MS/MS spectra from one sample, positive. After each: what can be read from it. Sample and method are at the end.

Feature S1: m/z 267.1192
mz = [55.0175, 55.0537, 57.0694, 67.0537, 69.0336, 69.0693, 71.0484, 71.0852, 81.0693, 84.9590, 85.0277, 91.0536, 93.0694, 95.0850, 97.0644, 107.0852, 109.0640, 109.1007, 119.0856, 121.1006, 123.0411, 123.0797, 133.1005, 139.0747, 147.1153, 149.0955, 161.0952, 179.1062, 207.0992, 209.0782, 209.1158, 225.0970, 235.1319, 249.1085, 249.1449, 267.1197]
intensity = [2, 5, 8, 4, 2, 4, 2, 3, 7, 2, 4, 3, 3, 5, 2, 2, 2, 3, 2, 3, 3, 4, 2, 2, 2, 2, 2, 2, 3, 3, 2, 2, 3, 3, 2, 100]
Fragment formulas: 95.0850 C7H11+, 85.0277 C4H5O2+, 81.0693 C6H9+, 69.0693 C5H9+, 57.0694 C4H9+, 55.0537 C4H7+. Best ion formula, uncertain: C12H20NaO5+. Retention 12.3 min.

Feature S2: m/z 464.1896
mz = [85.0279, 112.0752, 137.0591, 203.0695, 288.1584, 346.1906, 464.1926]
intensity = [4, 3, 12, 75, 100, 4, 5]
Peaks explained: 203.0695 C12H11O3+, 137.0591 C8H9O2+. The ion is C23H30NO9+. Retention 12.3 min.

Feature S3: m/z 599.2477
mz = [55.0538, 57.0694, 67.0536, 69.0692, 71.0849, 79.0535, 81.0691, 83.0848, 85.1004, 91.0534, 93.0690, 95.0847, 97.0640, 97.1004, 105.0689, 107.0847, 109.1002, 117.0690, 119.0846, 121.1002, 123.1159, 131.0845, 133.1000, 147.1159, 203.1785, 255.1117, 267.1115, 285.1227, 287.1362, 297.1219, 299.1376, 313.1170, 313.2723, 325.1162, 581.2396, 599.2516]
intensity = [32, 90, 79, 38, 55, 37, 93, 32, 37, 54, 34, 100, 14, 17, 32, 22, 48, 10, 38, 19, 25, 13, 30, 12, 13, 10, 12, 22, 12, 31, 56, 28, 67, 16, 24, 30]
Likely formula C33H34N4O7 ([M+H]+, ion C33H35N4O7+). Likely class: Tetrapyrroles and derivatives. A better scan would help confirm this. Retention 12.3 min.

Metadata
Organism: Homo sapiens
MS platform: Orbitrap Fusion Lumos
Study design: Reference plasma materials (RM 8231 Frozen Human Plasma Suite and SRM 1950) were analysed by LC-MS metabolomics for quality assurance. The suite has several plasma materials measured in replicate, with experimental blanks.
Sample metadata: group: suite 3 material B; extract: cold ethanol protein precipitation; material: plasma (NIST RM 8231 suite); method: C18 HSS T3, positive mode
Dataset: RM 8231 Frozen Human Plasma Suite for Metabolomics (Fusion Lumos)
